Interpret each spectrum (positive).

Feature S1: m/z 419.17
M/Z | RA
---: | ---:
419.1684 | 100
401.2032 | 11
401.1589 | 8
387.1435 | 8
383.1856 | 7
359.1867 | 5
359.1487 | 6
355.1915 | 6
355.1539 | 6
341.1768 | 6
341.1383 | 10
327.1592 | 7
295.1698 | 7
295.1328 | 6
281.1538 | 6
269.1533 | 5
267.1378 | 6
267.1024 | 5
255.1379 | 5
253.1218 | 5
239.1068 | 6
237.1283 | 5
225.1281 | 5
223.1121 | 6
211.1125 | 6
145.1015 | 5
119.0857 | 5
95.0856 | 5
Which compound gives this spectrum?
Fragments with one fitting formula: 145.1015 C11H13+, 119.0857 C9H11+, 95.0856 C7H11+. Retention time: 7.2 min.

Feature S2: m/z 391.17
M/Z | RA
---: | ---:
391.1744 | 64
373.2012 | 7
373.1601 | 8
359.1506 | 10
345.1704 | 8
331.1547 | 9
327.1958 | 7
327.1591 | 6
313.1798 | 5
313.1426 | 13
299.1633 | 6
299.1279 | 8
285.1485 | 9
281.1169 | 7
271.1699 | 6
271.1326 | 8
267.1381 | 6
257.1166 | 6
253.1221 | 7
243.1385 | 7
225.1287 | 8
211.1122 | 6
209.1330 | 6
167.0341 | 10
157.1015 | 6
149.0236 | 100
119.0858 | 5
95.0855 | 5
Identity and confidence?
Fragments with one fitting formula: 119.0858 C9H11+, 95.0855 C7H11+. Retention time: 7.8 min.

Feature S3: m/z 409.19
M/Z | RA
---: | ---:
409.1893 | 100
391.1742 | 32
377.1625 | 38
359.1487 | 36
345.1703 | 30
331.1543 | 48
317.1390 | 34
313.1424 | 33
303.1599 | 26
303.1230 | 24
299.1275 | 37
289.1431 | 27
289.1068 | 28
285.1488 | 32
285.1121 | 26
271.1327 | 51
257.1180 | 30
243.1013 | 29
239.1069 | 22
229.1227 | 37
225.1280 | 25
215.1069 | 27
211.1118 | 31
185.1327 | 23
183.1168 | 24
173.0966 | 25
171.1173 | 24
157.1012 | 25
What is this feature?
Reads as calcium adduct ion (CaC17H36NO5Cl+). Retention time: 7.7 min.

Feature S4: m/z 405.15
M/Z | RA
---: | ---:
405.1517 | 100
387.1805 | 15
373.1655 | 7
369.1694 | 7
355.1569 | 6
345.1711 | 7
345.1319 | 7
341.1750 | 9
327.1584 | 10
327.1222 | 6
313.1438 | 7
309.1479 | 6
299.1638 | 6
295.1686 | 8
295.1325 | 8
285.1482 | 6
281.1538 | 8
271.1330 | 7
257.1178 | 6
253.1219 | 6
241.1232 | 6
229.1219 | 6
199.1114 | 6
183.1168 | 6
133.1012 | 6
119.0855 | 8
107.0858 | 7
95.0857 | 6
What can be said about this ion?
Fragments with one fitting formula: 133.1012 C10H13+, 119.0855 C9H11+, 107.0858 C8H11+, 95.0857 C7H11+. Retention time: 7.7 min.

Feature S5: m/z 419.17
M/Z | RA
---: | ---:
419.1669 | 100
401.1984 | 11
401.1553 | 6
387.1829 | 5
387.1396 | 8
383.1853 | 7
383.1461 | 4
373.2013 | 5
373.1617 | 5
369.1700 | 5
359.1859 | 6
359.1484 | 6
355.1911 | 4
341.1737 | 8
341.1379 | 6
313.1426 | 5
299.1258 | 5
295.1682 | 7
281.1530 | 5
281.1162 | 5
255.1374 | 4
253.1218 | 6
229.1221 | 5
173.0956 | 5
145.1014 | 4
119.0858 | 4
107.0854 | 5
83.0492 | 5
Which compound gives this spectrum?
Fragments with one fitting formula: 145.1014 C11H13+, 119.0858 C9H11+, 107.0854 C8H11+, 83.0492 C5H7O+. Retention time: 7.6 min.

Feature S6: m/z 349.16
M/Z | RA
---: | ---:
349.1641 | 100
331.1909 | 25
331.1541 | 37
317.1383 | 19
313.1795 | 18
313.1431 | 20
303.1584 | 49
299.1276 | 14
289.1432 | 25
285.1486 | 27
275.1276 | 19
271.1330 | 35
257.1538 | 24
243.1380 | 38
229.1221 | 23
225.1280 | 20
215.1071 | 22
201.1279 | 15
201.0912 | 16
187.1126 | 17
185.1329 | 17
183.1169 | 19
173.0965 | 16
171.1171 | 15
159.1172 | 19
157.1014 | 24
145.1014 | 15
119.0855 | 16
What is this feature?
Reads as calcium adduct ion (CaC14H31NO4S+). Retention time: 7.3 min.

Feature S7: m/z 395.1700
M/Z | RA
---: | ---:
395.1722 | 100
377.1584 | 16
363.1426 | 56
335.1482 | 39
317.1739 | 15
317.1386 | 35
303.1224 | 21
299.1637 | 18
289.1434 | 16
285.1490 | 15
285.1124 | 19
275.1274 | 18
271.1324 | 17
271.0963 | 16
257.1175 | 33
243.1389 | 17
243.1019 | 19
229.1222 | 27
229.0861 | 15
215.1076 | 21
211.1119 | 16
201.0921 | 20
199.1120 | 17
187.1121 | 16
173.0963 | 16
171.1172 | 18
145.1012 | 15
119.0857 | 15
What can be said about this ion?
Fragments with one fitting formula: 171.1172 C13H15+, 145.1012 C11H13+, 119.0857 C9H11+. Retention time: 7.8 min.

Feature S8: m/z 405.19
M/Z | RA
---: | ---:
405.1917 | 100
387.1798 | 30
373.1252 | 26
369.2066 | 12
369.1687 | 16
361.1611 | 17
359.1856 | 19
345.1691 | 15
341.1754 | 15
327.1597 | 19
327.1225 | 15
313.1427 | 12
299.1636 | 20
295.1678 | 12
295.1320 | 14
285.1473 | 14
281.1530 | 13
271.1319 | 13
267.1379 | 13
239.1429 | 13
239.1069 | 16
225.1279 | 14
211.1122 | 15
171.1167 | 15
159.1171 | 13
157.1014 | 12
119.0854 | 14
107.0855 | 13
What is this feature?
Fragments with one fitting formula: 171.1167 C13H15+, 159.1171 C12H15+, 119.0854 C9H11+, 107.0855 C8H11+. Retention time: 7.6 min.

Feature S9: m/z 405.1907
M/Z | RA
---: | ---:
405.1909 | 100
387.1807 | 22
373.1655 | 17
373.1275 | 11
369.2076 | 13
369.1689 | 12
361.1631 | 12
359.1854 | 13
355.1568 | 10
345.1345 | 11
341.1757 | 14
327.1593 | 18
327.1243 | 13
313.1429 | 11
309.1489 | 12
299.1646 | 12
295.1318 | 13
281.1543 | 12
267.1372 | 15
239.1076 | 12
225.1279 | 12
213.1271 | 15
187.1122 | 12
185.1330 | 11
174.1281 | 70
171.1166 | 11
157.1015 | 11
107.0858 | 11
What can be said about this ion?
Fragments with one fitting formula: 174.1281 C12H16N+, 171.1166 C13H15+, 107.0858 C8H11+. Retention time: 7.8 min.

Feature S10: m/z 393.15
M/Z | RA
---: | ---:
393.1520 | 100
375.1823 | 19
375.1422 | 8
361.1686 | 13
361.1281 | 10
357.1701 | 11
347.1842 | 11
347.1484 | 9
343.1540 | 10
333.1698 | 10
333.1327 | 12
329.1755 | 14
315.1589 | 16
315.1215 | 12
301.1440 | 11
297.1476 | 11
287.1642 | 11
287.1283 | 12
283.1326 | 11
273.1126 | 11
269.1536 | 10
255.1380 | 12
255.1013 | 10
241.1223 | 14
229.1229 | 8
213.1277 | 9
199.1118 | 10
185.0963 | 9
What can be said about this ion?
Reads as calcium adduct ion (CaC15H31NO6S+). Retention time: 7.4 min.

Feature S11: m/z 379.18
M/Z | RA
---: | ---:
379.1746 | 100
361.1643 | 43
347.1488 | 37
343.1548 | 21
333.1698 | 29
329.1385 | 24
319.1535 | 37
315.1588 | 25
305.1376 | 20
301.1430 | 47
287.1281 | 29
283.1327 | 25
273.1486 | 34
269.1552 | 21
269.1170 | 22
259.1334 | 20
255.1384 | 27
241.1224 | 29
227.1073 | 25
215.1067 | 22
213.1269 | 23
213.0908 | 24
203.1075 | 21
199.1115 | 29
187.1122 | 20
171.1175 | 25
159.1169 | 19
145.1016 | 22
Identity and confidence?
Reads as calcium adduct ion (CaC16H34NO4Cl+). Retention time: 7.4 min.

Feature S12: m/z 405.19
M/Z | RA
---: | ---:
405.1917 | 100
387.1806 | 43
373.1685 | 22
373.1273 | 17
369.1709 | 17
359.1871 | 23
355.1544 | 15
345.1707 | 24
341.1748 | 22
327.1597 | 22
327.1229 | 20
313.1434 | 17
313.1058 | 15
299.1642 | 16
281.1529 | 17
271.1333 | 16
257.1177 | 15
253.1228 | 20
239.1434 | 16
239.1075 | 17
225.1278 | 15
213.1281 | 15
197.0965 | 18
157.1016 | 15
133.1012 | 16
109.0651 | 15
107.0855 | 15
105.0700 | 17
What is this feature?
Fragments with one fitting formula: 133.1012 C10H13+, 109.0651 C7H9O+, 107.0855 C8H11+, 105.0700 C8H9+. Retention time: 7.4 min.

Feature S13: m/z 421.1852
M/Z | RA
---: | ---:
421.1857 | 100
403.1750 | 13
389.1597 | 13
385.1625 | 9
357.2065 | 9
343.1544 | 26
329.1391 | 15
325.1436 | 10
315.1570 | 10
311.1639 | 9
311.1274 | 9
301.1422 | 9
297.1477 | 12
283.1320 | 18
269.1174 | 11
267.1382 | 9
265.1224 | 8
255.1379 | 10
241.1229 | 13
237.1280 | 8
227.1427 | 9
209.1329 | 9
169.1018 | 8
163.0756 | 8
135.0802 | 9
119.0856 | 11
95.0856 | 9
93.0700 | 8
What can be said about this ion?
Fragments with one fitting formula: 169.1018 C13H13+, 135.0802 C9H11O+, 119.0856 C9H11+, 95.0856 C7H11+, 93.0700 C7H9+. Retention time: 7.8 min.

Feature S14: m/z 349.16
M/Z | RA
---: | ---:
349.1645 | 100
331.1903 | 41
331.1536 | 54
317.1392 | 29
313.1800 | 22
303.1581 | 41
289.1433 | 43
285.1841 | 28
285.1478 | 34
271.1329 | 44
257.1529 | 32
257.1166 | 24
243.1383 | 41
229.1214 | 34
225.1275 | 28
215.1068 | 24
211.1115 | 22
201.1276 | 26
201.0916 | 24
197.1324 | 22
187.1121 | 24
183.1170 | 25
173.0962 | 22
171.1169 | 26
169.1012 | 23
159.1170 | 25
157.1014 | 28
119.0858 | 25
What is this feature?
Reads as calcium adduct ion (CaC14H31NO4S+). Retention time: 7.7 min.

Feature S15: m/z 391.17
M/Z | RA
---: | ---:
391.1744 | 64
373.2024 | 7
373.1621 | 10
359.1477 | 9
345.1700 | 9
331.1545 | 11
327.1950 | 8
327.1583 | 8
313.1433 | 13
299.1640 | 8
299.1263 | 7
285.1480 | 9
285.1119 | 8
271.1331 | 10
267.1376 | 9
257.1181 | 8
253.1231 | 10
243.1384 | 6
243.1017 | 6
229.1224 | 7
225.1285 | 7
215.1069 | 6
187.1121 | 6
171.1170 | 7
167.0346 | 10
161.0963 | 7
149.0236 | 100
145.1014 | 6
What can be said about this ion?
Fragments with one fitting formula: 171.1170 C13H15+, 145.1014 C11H13+. Retention time: 7.6 min.

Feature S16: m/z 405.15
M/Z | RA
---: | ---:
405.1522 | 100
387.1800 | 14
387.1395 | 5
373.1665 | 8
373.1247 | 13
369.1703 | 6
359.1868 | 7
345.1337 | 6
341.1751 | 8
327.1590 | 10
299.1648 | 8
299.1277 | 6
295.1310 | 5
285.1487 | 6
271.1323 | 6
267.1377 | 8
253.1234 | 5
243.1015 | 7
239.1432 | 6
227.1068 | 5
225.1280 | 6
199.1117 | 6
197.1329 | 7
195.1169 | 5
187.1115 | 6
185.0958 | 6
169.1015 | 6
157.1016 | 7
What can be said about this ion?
Fragments with one fitting formula: 169.1015 C13H13+. Retention time: 7.6 min.

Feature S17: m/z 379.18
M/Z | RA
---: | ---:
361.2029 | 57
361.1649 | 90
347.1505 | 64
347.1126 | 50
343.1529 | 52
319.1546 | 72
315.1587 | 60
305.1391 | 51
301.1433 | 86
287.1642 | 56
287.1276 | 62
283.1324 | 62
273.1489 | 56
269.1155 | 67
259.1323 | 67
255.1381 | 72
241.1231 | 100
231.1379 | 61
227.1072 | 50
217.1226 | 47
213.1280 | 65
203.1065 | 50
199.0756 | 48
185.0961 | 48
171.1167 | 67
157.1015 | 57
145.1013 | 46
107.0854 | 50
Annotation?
Reads as calcium adduct ion (CaC16H34NO4Cl+). Retention time: 7.8 min.

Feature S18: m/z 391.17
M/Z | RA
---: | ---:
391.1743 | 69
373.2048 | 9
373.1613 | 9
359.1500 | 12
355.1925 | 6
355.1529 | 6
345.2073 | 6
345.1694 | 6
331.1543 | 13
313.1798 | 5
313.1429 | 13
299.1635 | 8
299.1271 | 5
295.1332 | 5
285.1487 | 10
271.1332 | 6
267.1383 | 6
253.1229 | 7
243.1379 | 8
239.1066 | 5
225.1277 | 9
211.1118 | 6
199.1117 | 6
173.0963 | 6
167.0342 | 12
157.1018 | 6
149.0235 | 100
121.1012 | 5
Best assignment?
Fragments with one fitting formula: 121.1012 C9H13+. Retention time: 7.9 min.

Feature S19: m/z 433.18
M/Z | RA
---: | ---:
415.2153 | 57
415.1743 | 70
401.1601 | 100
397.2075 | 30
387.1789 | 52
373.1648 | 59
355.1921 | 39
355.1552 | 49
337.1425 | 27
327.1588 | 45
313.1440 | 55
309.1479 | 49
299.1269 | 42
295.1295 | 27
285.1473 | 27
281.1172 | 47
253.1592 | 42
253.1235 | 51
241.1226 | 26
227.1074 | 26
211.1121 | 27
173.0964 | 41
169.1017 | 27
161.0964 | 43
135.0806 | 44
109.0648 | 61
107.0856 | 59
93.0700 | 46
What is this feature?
Fragments with one fitting formula: 169.1017 C13H13+, 135.0806 C9H11O+, 109.0648 C7H9O+, 107.0856 C8H11+, 93.0700 C7H9+. Retention time: 7.7 min.

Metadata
Source given for the study: environmental samples
Acquired on: Q Exactive
Preparation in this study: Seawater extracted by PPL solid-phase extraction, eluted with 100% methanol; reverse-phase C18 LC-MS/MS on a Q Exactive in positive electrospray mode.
Sample: method: C18 reverse phase, positive ESI, Q Exactive; extract: PPL solid-phase extraction, methanol elution; material: seawater dissolved organic matter
Title: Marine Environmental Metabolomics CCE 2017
